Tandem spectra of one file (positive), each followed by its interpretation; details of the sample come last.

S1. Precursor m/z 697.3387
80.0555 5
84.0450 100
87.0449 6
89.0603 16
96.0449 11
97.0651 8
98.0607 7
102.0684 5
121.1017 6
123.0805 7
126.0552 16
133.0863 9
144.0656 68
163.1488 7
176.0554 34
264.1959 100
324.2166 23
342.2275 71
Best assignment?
Fragments with one fitting formula: 163.1488 C12H19+, 144.0656 C6H10NO3+, 133.0863 C6H13O3+, 126.0552 C6H8NO2+, 98.0607 C5H8NO+, 97.0651 C6H9O+, 96.0449 C5H6NO+, 89.0603 C4H9O2+, 87.0449 C4H7O2+, 84.0450 C4H6NO+. Often a marker: 89.0603 (polyethylene glycol unit), 84.0450 (glutamate or glutamine fragment); isomers are possible. Candidate ion formulas, none certain: C30H53N2O16+ (97% of fragment height). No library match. tR 273 s.

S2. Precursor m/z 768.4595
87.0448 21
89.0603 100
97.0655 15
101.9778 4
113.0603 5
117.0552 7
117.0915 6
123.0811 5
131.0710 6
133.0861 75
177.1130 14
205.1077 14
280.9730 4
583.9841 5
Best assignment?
C33H70NO18+; most likely C33H66O18 as [M+NH4]+. No structure assigned. Confidence 0.77. tR 252 s.
Possible structures for C33H66O18 [M+NH4]+ (probability): O=C(O)CCOCCOCCOCCOCCOCCOCCOCCOCCOCCOCCOCCOCCOCCOCCOCCO, p=18%; COC(=O)COCCOCCOCCOCCOCCOCCOCCOCCOCCOCCOCCOCCOCCOCCOCCO, p=14%; not listed, p=68%
Annotated peaks: 87.0448 C4H7O2+; 89.0603 C4H9O2+; 97.0655 C6H9O+; 113.0603 C6H9O2+; 117.0552 C5H9O3+; 117.0915 C6H13O2+; 131.0710 C6H11O3+; 133.0861 C6H13O3+; 177.1130 C8H17O4+; 205.1077 C9H17O5+

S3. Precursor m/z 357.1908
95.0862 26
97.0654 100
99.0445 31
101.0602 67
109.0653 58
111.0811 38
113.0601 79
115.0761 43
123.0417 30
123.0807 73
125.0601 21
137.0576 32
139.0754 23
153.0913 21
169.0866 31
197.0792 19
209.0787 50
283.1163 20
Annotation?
Candidate ion formulas, none certain: C18H29O7+ (78% of fragment height). Top candidate: [M+H]+ of C18H28O7. If C18H29O7+: fragment formulas: 169.0866 C9H13O3+, 153.0913 C9H13O2+, 139.0754 C8H11O2+, 125.0601 C7H9O2+, 115.0761 C6H11O2+, 113.0601 C6H9O2+, 111.0811 C7H11O+, 109.0653 C7H9O+, 101.0602 C5H9O2+, 99.0445 C5H7O2+, 97.0654 C6H9O+, 95.0862 C7H11+. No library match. tR 240 s.

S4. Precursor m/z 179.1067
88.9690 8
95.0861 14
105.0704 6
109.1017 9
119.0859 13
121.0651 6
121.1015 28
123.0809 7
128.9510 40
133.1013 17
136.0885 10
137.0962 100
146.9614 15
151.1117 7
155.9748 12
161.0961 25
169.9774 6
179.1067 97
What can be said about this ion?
C11H15O2+; most likely C11H14O2 as [M+H]+. No structure assigned. Confidence 0.77. tR 261 s.
Annotated peaks: 95.0861 C7H11+ (C4H4O2 lost); 105.0704 C8H9+ (C3H6O2 lost); 109.1017 C8H13+ (C3H2O2 lost); 119.0859 C9H11+ (C2H4O2 lost); 121.0651 C8H9O+ (C3H6O lost); 133.1013 C10H13+ (CH2O2 lost); 151.1117 C10H15O+ (CO lost); 161.0961 C11H13O+ (H2O lost); 179.1067 C11H15O2+ precursor

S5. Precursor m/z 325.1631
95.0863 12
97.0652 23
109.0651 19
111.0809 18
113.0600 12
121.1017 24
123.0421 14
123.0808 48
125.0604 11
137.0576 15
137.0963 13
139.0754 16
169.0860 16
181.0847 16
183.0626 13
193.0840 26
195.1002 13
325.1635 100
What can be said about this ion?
Tentative composition C15H26NaO6+. Another ion of the same compound would help confirm this. Confidence 0.70. tR 244 s.
Annotated peaks: 95.0863 C7H11+; 97.0652 C6H9O+; 109.0651 C7H9O+; 111.0809 C7H11O+; 113.0600 C6H9O2+; 125.0604 C7H9O2+; 137.0576 C6H10NaO2+; 139.0754 C8H11O2+; 169.0860 C9H13O3+; 181.0847 C8H14NaO3+; 183.0626 C7H12NaO4+; 193.0840 C9H14NaO3+; 195.1002 C9H16NaO3+; 325.1635 C15H26NaO6+ precursor

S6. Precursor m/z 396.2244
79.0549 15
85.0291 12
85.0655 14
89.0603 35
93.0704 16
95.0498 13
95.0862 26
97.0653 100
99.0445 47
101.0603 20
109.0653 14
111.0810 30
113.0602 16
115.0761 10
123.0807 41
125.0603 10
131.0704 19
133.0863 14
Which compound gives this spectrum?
Fragments with one fitting formula: 133.0863 C6H13O3+, 131.0704 C6H11O3+, 125.0603 C7H9O2+, 115.0761 C6H11O2+, 113.0602 C6H9O2+, 111.0810 C7H11O+, 109.0653 C7H9O+, 101.0603 C5H9O2+, 99.0445 C5H7O2+, 97.0653 C6H9O+, 95.0862 C7H11+, 95.0498 C6H7O+, 93.0704 C7H9+, 89.0603 C4H9O2+, 85.0655 C5H9O+, 85.0291 C4H5O2+, 79.0549 C6H7+. Often a marker: 89.0603 (polyethylene glycol unit); isomers are possible. No formula scored well. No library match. tR 251 s.

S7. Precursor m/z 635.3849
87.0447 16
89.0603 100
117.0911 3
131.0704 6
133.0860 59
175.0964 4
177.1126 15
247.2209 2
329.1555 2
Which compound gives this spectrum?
[M+H]+ of C28H58O15, probably HO-PEG14-OH, OCCOCCOCCOCCOCCOCCOCCOCCOCCOCCOCCOCCOCCOCCO. Confidence 0.83. tR 229 s.
Possible structures for C28H58O15 [M+H]+ (probability): HO-PEG14-OH, OCCOCCOCCOCCOCCOCCOCCOCCOCCOCCOCCOCCOCCOCCO, p=83%; not listed, p=17%
Annotated peaks: 87.0447 C4H7O2+; 89.0603 C4H9O2+ from *CCOCCO; 131.0704 C6H11O3+; 133.0860 C6H13O3+ from *CCOCCOCCO; 177.1126 C8H17O4+ from *CCOCCOCCOCCO

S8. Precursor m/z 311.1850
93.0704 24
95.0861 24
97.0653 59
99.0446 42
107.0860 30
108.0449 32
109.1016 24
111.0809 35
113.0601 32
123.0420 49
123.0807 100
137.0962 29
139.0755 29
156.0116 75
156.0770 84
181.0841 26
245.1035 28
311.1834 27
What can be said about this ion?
Tentative composition C17H27O5+. Confidence 0.87. tR 274 s.
Possible structures for C17H26O5 [M+H]+ (probability): Botrydial, CC(=O)OC1CC(C)C(C=O)C2(O)C1C(C)(C)CC2(C)C=O, p=24%; not listed, p=76%
Annotated peaks: 93.0704 C7H9+; 95.0861 C7H11+; 97.0653 C6H9O+; 99.0446 C5H7O2+; 107.0860 C8H11+; 109.1016 C8H13+; 111.0809 C7H11O+; 113.0601 C6H9O2+; 139.0755 C8H11O2+; 311.1834 C17H27O5+ precursor

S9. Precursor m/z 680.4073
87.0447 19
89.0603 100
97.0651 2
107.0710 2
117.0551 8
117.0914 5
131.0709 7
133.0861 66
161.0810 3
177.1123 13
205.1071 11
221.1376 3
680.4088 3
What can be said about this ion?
C29H62NO16+; most likely C29H58O16 as [M+NH4]+. No structure assigned. Likely class: Carboxylic acids and derivatives. Confidence 0.84. tR 244 s.
Possible structures for C29H58O16 [M+NH4]+ (probability): O=C(O)CCOCCOCCOCCOCCOCCOCCOCCOCCOCCOCCOCCOCCOCCO, p=21%; COC(=O)COCCOCCOCCOCCOCCOCCOCCOCCOCCOCCOCCOCCOCCO, p=11%; O=COCCOCCOCCOCCOCCOCCOCCOCCOCCOCCOCCOCCOCCOCCO (in silico), p=4%; not listed, p=64%
Annotated peaks: 87.0447 C4H7O2+; 89.0603 C4H9O2+; 117.0551 C5H9O3+; 117.0914 C6H13O2+; 131.0709 C6H11O3+; 133.0861 C6H13O3+; 177.1123 C8H17O4+; 205.1071 C9H17O5+; 680.4088 C29H62NO16+ precursor

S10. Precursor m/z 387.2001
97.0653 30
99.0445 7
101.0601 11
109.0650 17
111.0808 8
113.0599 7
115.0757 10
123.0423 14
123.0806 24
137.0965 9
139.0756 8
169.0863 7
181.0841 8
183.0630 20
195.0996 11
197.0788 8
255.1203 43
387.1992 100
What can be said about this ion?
Fragments with one fitting formula: 115.0757 C6H11O2+, 113.0599 C6H9O2+, 111.0808 C7H11O+, 109.0650 C7H9O+, 101.0601 C5H9O2+, 99.0445 C5H7O2+, 97.0653 C6H9O+. No formula scored well. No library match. tR 243 s.

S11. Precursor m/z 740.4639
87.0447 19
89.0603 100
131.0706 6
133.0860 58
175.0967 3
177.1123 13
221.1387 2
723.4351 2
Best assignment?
[M+NH4]+ of C32H66O17, probably HO-PEG16-OH, OCCOCCOCCOCCOCCOCCOCCOCCOCCOCCOCCOCCOCCOCCOCCOCCO. Confidence 0.84. tR 236 s.
Possible structures for C32H66O17 [M+NH4]+ (probability): HO-PEG16-OH, OCCOCCOCCOCCOCCOCCOCCOCCOCCOCCOCCOCCOCCOCCOCCOCCO, p=84%; not listed, p=16%
Annotated peaks: 87.0447 C4H7O2+; 89.0603 C4H9O2+ from *CCOCCO; 131.0706 C6H11O3+; 133.0860 C6H13O3+ from *CCOCCOCCO; 177.1123 C8H17O4+ from *CCOCCOCCOCCO

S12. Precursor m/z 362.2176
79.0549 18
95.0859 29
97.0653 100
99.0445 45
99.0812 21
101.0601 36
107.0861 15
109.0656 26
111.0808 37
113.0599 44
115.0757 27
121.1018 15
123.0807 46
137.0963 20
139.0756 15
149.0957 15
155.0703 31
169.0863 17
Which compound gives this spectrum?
C17H32NO7+; most likely C17H28O7 as [M+NH4]+. No structure assigned. Confidence 0.83. tR 258 s.
Annotated peaks: 79.0549 C6H7+; 95.0859 C7H11+; 97.0653 C6H9O+; 99.0445 C5H7O2+; 99.0812 C6H11O+; 101.0601 C5H9O2+; 107.0861 C8H11+; 109.0656 C7H9O+; 111.0808 C7H11O+; 113.0599 C6H9O2+; 115.0757 C6H11O2+; 139.0756 C8H11O2+; 149.0957 C10H13O+; 155.0703 C8H11O3+; 169.0863 C9H13O3+

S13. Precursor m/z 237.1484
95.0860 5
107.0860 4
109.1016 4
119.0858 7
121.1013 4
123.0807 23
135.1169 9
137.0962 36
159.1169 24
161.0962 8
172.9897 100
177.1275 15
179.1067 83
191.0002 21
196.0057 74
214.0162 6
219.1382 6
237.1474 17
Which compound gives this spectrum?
C14H21O3+; most likely C14H20O3 as [M+H]+. No structure assigned. tR 264 s.

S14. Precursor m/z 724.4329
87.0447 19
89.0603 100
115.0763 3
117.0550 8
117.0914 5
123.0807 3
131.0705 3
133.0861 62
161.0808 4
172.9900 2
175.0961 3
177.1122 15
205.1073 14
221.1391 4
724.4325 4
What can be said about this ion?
C31H66NO17+; most likely C31H62O17 as [M+NH4]+. No structure assigned. Confidence 0.83. tR 247 s.
Possible structures for C31H62O17 [M+NH4]+ (probability): O=C(O)CCOCCOCCOCCOCCOCCOCCOCCOCCOCCOCCOCCOCCOCCOCCO, p=30%; COC(=O)COCCOCCOCCOCCOCCOCCOCCOCCOCCOCCOCCOCCOCCOCCO, p=19%; not listed, p=51%
Annotated peaks: 87.0447 C4H7O2+; 89.0603 C4H9O2+; 117.0550 C5H9O3+; 117.0914 C6H13O2+; 133.0861 C6H13O3+; 177.1122 C8H17O4+; 205.1073 C9H17O5+; 724.4325 C31H66NO17+ precursor

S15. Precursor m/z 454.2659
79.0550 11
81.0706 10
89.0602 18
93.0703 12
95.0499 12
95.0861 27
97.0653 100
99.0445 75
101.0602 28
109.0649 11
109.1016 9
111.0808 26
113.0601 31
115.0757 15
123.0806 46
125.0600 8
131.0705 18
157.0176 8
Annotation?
Tentative composition C20H40NO10+. Confidence 0.60. tR 283 s.
Annotated peaks: 79.0550 C6H7+; 81.0706 C6H9+; 89.0602 C4H9O2+; 93.0703 C7H9+; 95.0499 C6H7O+; 95.0861 C7H11+; 97.0653 C6H9O+; 99.0445 C5H7O2+; 101.0602 C5H9O2+; 109.0649 C7H9O+; 109.1016 C8H13+; 111.0808 C7H11O+; 113.0601 C6H9O2+; 115.0757 C6H11O2+; 125.0600 C7H9O2+; 131.0705 C6H11O3+

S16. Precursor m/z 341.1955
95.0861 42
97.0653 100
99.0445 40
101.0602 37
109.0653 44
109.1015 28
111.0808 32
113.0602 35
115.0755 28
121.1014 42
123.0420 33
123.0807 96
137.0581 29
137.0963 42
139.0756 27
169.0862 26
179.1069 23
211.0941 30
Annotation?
Tentative composition C18H29O6+. Confidence 0.80. tR 256 s.
Annotated peaks: 95.0861 C7H11+; 97.0653 C6H9O+; 99.0445 C5H7O2+; 101.0602 C5H9O2+; 109.0653 C7H9O+; 109.1015 C8H13+; 111.0808 C7H11O+; 113.0602 C6H9O2+; 115.0755 C6H11O2+; 139.0756 C8H11O2+; 169.0862 C9H13O3+; 179.1069 C11H15O2+

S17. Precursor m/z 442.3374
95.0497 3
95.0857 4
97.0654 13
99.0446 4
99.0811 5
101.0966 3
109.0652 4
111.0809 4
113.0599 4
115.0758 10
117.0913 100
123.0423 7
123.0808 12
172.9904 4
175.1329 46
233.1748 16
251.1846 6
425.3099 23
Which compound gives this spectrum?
Likely PPG (7), CC(O)COC(C)COC(C)COC(C)COC(C)COC(C)COC(C)CO or a close isomer (C21H44O8, [M+NH4]+). Likely class: Organooxygen compounds. Confidence 0.78. tR 282 s.
Possible structures for C21H44O8 [M+NH4]+ (probability): PPG (7), CC(O)COC(C)COC(C)COC(C)COC(C)COC(C)COC(C)CO, p=43%; OCCCOCCCOCCCOCCCOCCCOCCCOCCCO, p=10%; CC(O)COCC(C)OCC(C)OCC(C)OCC(C)OCC(C)OCC(C)O, p=7%; not listed, p=40%
Annotated peaks: 97.0654 C6H9O+; 99.0446 C5H7O2+; 99.0811 C6H11O+; 109.0652 C7H9O+; 111.0809 C7H11O+; 113.0599 C6H9O2+; 115.0758 C6H11O2+; 117.0913 C6H13O2+; 175.1329 C9H19O3+; 233.1748 C12H25O4+

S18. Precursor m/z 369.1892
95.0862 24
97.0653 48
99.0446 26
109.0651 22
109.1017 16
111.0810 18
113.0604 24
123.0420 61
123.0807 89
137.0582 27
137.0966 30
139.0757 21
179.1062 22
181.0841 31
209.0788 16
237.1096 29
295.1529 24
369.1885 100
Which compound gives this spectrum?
Fragments with one fitting formula: 113.0604 C6H9O2+, 111.0810 C7H11O+, 109.1017 C8H13+, 109.0651 C7H9O+, 99.0446 C5H7O2+, 97.0653 C6H9O+, 95.0862 C7H11+. No formula scored well. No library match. tR 251 s.

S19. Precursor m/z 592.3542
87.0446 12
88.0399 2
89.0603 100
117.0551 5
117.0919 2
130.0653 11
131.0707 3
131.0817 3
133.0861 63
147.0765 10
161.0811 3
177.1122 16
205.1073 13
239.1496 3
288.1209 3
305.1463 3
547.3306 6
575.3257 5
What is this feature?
C25H54NO14+; most likely C25H50O14 as [M+NH4]+. No structure assigned. Likely class: Carboxylic acids and derivatives. Confidence 0.84. tR 234 s.
Possible structures for C25H50O14 [M+NH4]+ (probability): O=C(O)CCOCCOCCOCCOCCOCCOCCOCCOCCOCCOCCOCCO, p=13%; O=COCCOCCOCCOCCOCCOCCOCCOCCOCCOCCOCCOCCO (in silico), p=12%; COC(=O)COCCOCCOCCOCCOCCOCCOCCOCCOCCOCCOCCO, p=9%; not listed, p=66%
Annotated peaks: 87.0446 C4H7O2+; 89.0603 C4H9O2+; 117.0551 C5H9O3+; 133.0861 C6H13O3+; 177.1122 C8H17O4+; 205.1073 C9H17O5+

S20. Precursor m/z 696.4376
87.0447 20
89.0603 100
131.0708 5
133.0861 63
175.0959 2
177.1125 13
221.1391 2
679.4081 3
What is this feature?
[M+NH4]+ of C30H62O16, probably HO-PEG15-OH, OCCOCCOCCOCCOCCOCCOCCOCCOCCOCCOCCOCCOCCOCCOCCO. Confidence 0.89. tR 232 s.
Possible structures for C30H62O16 [M+NH4]+ (probability): HO-PEG15-OH, OCCOCCOCCOCCOCCOCCOCCOCCOCCOCCOCCOCCOCCOCCOCCO, p=89%; not listed, p=11%
Annotated peaks: 87.0447 C4H7O2+; 89.0603 C4H9O2+ from *CCOCCO; 131.0708 C6H11O3+; 133.0861 C6H13O3+ from *CCOCCOCCO; 177.1125 C8H17O4+ from *CCOCCOCCOCCO

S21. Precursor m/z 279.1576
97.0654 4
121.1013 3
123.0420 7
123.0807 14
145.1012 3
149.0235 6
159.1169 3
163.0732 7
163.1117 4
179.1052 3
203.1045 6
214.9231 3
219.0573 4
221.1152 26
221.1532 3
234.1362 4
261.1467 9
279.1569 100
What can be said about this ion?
Precursor loses CH3NO to 234.1362. Fragments with one fitting formula: 159.1169 C12H15+, 145.1012 C11H13+, 97.0654 C6H9O+. Candidate ion formulas, none certain: C14H24NaO4+ (80% of fragment height). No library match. tR 266 s.

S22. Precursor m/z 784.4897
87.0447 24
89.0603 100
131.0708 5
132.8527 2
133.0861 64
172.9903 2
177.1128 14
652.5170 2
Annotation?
[M+NH4]+ of C34H70O18, probably HO-PEG17-OH, OCCOCCOCCOCCOCCOCCOCCOCCOCCOCCOCCOCCOCCOCCOCCOCCOCCO. Likely class: Organooxygen compounds. Confidence 0.87. tR 241 s.
Possible structures for C34H70O18 [M+NH4]+ (probability): HO-PEG17-OH, OCCOCCOCCOCCOCCOCCOCCOCCOCCOCCOCCOCCOCCOCCOCCOCCOCCO, p=87%; not listed, p=13%
Annotated peaks: 87.0447 C4H7O2+; 89.0603 C4H9O2+ from *CCOCCO; 131.0708 C6H11O3+; 133.0861 C6H13O3+ from *CCOCCOCCO; 177.1128 C8H17O4+ from *CCOCCOCCOCCO

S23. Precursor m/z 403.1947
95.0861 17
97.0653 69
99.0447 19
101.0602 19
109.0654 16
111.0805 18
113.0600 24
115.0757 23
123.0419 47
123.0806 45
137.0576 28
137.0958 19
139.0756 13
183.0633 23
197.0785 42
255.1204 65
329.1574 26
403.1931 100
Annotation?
Fragments with one fitting formula: 115.0757 C6H11O2+, 113.0600 C6H9O2+, 109.0654 C7H9O+, 101.0602 C5H9O2+, 99.0447 C5H7O2+, 97.0653 C6H9O+, 95.0861 C7H11+. No formula scored well. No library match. tR 246 s.

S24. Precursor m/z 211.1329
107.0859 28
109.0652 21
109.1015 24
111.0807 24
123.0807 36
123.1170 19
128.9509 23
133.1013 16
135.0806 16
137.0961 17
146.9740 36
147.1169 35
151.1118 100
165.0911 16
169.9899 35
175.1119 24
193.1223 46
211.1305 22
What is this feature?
C12H19O3+; most likely C12H18O3 as [M+H]+. No structure assigned. Confidence 0.86. tR 234 s.
Annotated peaks: 107.0859 C8H11+; 109.0652 C7H9O+; 109.1015 C8H13+; 111.0807 C7H11O+; 133.1013 C10H13+ (C2H6O3 lost); 135.0806 C9H11O+ (C3H8O2 lost); 147.1169 C11H15+ (CH2O2 + H2O lost); 151.1118 C10H15O+ (C2H4O2 lost); 165.0911 C10H13O2+ (C2H6O lost); 175.1119 C12H15O+ (2 H2O lost); 193.1223 C12H17O2+ (H2O lost)

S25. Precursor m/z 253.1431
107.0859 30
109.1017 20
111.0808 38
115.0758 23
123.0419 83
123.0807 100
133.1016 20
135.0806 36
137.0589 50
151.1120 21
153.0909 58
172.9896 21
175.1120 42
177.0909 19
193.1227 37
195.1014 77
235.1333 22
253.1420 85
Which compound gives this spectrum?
Precursor loses H2O to 235.1333, C2H4O2 to 193.1227, C6H10O4 to 107.0859. Fragments with one fitting formula: 151.1120 C10H15O+, 135.0806 C9H11O+, 133.1016 C10H13+, 115.0758 C6H11O2+, 111.0808 C7H11O+, 109.1017 C8H13+, 107.0859 C8H11+. No formula scored well. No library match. tR 230 s.

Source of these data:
Acquired on: Q Exactive
Sample: method: C18 reverse phase, ESI positive, Q Exactive, microflow; run type: blank
Study: 09182020 Mouse diet study microflow
